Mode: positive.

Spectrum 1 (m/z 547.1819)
{85.0288, 67} "C4H5O2+"
{159.0803, 55} "C11H11O+"
{265.0858, 44} "C17H13O3+"
{266.0933, 51}
{267.1013, 74} "C17H15O3+"
{276.0780, 43}
{279.1017, 50} "C18H15O3+"
{281.1895, 48}
{291.1013, 48} "C19H15O3+"
{294.0896, 292} "C18H14O4+•"
{299.1996, 92}
{307.0960, 81}
{309.1121, 104} "C19H17O4+"
{311.1265, 53}
{319.0957, 64}
{323.0927, 127} "C19H15O5+"
{325.1061, 148}
{326.1135, 124}
{329.1384, 67} "C19H21O5+"
{337.1063, 226}
{338.1166, 113} "C20H18O5+•"
{339.1216, 75}
{341.1385, 999} "C20H21O5+"
{353.1013, 83}
{355.1178, 46} "C20H19O6+"
{357.1347, 120} "C20H21O6+"
{367.1186, 193} "C21H19O6+"
{369.1333, 596} "C21H21O6+"
{385.1276, 157}
{547.1808, 951} "C27H31O12+ precursor"
ID: Ion formula probably C27H31O12+. Retention time: 316 s.

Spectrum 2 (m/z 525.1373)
{93.9467, 12}
{111.9970, 9}
{177.0543, 12} "C10H9O3+"
{187.0370, 17} "C9H8NaO3+"
{243.0489, 18} "C8H12NaO7+"
{245.0624, 17}
{259.1679, 20}
{277.1782, 60}
{287.0376, 122} "C9H12NaO9+"
{289.0533, 222} "C9H14NaO9+"
{333.8477, 16}
{361.0904, 34} "C16H18NaO8+"
{481.2410, 61}
{525.1375, 999} "C25H26NaO11+ precursor"
ID: C25H26NaO11+; most likely C25H26O11 as [M+Na]+. No structure assigned. Retention time: 319 s.

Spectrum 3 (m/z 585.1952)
{84.9334, 9}
{137.0599, 76} "C8H9O2+"
{161.0601, 79} "C10H9O2+"
{184.0497, 18} "C10H9NaO2+•"
{199.0759, 34} "C13H11O2+"
{201.0373, 14} "C6H10NaO6+"
{203.0533, 17} "C6H12NaO6+"
{211.8035, 12}
{291.1018, 143} "C19H15O3+"
{320.2571, 10}
{323.1283, 151} "C20H19O4+"
{332.7130, 13}
{345.1103, 96} "C20H18NaO4+"
{405.1323, 22} "C22H22NaO6+"
{407.1472, 139} "C22H24NaO6+"
{585.1962, 999} "C28H34NaO12+ precursor"
ID: Ion formula probably C28H34NaO12+. Retention time: 322 s.

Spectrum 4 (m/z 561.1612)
{85.0290, 48} "C4H5O2+"
{261.0742, 41}
{281.0819, 100} "C17H13O4+"
{295.0955, 58}
{308.0683, 491} "C18H12O5+•"
{323.0911, 141} "C19H15O5+"
{333.8612, 101}
{333.8999, 64}
{337.0720, 61} "C19H13O6+"
{339.0863, 235} "C19H15O6+"
{340.0943, 95}
{343.1170, 72}
{351.0862, 256} "C20H15O6+"
{352.0948, 99}
{353.1024, 116} "C20H17O6+"
{355.1179, 999} "C20H19O6+"
{367.0804, 76}
{371.1094, 65}
{381.0974, 124} "C21H17O7+"
{383.1122, 697} "C21H19O7+"
{383.9508, 41}
{399.1060, 186}
{561.1612, 760} "C27H29O13+ precursor"
ID: Ion formula probably C27H29O13+. Retention time: 323 s.

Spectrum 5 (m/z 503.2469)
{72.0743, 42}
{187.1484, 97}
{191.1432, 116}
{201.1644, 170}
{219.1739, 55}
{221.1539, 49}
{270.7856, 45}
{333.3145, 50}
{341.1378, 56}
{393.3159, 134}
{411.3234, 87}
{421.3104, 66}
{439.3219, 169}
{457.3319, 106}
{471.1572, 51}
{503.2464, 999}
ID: Ion formula probably C27H36NO8+. What was isolated is the M+1 isotope of that ion. Retention time: 323 s.

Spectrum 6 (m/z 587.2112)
{187.1487, 37} "C14H19+"
{261.0903, 28}
{289.0864, 177} "C19H13O3+"
{321.1125, 662} "C20H17O4+"
{587.2115, 999} "C28H36NaO12+ precursor"
ID: Ion formula probably C28H36NaO12+. This scan alone may not settle the call. Retention time: 325 s.
Structure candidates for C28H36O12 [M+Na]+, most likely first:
  Traxillaside, COc1cc(CC2C(=O)OCC2Cc2cc(OC)c(OC)c(OC)c2)ccc1OC1OC(CO)C(O)C(O)C1O: 0.21
  not listed: 0.79

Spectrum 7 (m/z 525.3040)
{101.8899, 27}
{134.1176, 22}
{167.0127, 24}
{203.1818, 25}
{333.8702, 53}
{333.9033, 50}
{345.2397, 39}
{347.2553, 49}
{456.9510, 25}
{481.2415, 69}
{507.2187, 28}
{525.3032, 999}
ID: Ion formula probably C26H46NaO9+. This scan alone may not settle the call. Retention time: 325 s.

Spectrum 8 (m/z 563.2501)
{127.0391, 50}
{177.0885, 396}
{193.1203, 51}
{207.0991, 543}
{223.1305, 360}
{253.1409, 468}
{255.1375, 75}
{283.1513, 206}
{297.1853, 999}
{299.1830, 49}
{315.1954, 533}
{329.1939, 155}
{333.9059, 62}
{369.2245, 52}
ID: Ion formula probably C29H39O11+. Retention time: 333 s.

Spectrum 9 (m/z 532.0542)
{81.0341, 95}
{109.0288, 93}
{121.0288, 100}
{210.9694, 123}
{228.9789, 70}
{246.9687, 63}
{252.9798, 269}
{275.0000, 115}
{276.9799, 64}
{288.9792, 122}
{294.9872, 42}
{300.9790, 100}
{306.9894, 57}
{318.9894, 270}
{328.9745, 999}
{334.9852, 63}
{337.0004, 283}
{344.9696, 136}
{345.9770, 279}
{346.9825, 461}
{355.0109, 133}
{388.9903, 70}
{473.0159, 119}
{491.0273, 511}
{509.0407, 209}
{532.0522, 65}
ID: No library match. No formula scored well. Losses from the precursor: C8H13NO5 to 328.9745. Low-mass fragments fit 109.0288 C6H5O2+, 81.0341 C5H5O+. Retention time: 335 s.

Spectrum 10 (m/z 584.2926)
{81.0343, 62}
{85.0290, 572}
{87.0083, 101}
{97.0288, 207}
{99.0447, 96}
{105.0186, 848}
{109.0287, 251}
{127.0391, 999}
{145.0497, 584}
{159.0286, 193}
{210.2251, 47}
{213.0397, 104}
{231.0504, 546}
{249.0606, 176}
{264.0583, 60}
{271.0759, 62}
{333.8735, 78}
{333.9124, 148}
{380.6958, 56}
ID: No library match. No formula scored well. Low-mass fragments fit 145.0497 C6H9O4+, 127.0391 C6H7O3+, 109.0287 C6H5O2+, 105.0186 C3H5O4+, 99.0447 C5H7O2+, 97.0288 C5H5O2+, 87.0083 C3H3O3+, 85.0290 C4H5O2+. Retention time: 337 s.

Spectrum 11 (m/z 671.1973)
{137.0598, 311} "C8H9O2+"
{161.0598, 336} "C10H9O2+"
{184.0497, 71}
{199.0755, 145} "C13H11O2+"
{263.1067, 34} "C18H15O2+"
{287.0375, 284} "C9H12NaO9+"
{289.0531, 241} "C9H14NaO9+"
{291.1017, 723} "C19H15O3+"
{292.1087, 35}
{295.1344, 31} "C19H19O3+"
{323.1280, 714} "C20H19O4+"
{333.9104, 53}
{345.1102, 353} "C20H18NaO4+"
{405.1299, 179}
{407.1480, 111} "C22H24NaO6+"
{423.1426, 47} "C22H24NaO7+"
{495.1289, 166}
{585.1939, 33} "C28H34NaO12+"
{627.2055, 193} "C30H36NaO13+"
{671.1951, 999} "C31H36NaO15+ precursor"
ID: C31H36NaO15+; most likely C31H36O15 as [M+Na]+. No structure assigned. Likely class: 2-arylbenzofuran flavonoids. This ion alone may not settle the call. Retention time: 338 s.

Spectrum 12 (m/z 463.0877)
{287.0551, 999} "C15H11O6+"
{463.0876, 393} "C21H19O12+ precursor"
ID: Tentatively Luteolin 7-glucuronide, O=C(O)C1OC(Oc2cc(O)c3c(=O)cc(-c4ccc(O)c(O)c4)oc3c2)C(O)C(O)C1O or a related isomer (C21H18O12, [M+H]+). Retention time: 339 s.
Structure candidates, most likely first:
  Luteolin 7-glucuronide, O=C(O)C1OC(Oc2cc(O)c3c(=O)cc(-c4ccc(O)c(O)c4)oc3c2)C(O)C(O)C1O as [M+H]+: 0.13
  Scutellarein-7-glucuronide, O=C(O)C1OC(Oc2cc3oc(-c4ccc(O)cc4)cc(=O)c3c(O)c2O)C(O)C(O)C1O as [M+H]+: 0.13
  O=C(O)C1OC(Oc2cc(O)c3cc(O)c(-c4ccc(O)c(O)c4)[o+]c3c2)C(O)C(O)C1O as [M]+: 0.08
  O=C(O)C1OC(Oc2cc3c(O)cc(O)cc3[o+]c2-c2ccc(O)c(O)c2)C(O)C(O)C1O as [M]+: 0.05
  not listed: 0.61

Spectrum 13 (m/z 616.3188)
{56.9571, 41}
{68.9964, 50} "C3HO2+"
{82.9137, 47}
{83.8827, 53}
{85.0291, 431} "C4H5O2+"
{97.0290, 50} "C5H5O2+"
{103.0395, 502} "C4H7O3+"
{109.0291, 103} "C6H5O2+"
{114.1024, 50}
{127.0393, 925} "C6H7O3+"
{145.0497, 999} "C6H9O4+"
{163.0603, 939} "C6H11O5+"
{187.0605, 91} "C8H11O5+"
{205.0715, 95} "C8H13O6+"
{271.0536, 70}
{271.0811, 218} "C12H15O7+"
{289.0514, 61}
{289.0910, 116}
{307.1026, 253} "C12H19O9+"
{333.8779, 118}
{333.9210, 214}
{334.0005, 69}
{404.2759, 56}
ID: Ion formula probably C26H50NO15+. Retention time: 342 s.

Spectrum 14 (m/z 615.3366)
{245.0635, 155} "C8H14NaO7+"
{289.0533, 507} "C9H14NaO9+"
{333.8817, 132}
{333.9223, 196}
{355.2603, 88}
{367.2819, 124} "C20H40NaO4+"
{523.2968, 62}
{571.3453, 257} "C28H52NaO10+"
{597.3182, 85}
{615.3364, 999} "C29H52NaO12+ precursor"
ID: C29H52NaO12+; most likely C29H52O12 as [M+Na]+. No structure assigned. Retention time: 343 s.

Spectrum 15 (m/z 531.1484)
{75.9172, 32}
{177.0885, 392} "C9H14NaO2+"
{193.1203, 84} "C10H18NaO2+"
{207.0992, 168} "C10H16NaO3+"
{218.9908, 68}
{223.1302, 134} "C11H20NaO3+"
{234.0134, 49}
{241.8648, 31}
{253.1415, 97} "C12H22NaO4+"
{333.9216, 107}
{333.9820, 43}
{337.0692, 41} "C17H14NaO6+"
{368.0864, 389} "C18H17NaO7+•"
{369.0950, 759} "C18H18NaO7+"
{397.0737, 222} "C15H18NaO11+"
{531.1480, 999} "C24H28NaO12+ precursor"
ID: Ion formula probably C24H28NaO12+. Retention time: 350 s.

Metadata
Sample origin: Mentha x piperita
Instrument: Orbitrap Fusion
Material: stem
Setting: botanical garden, adult live plants
Study: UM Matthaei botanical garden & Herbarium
Tags: Plant peptides
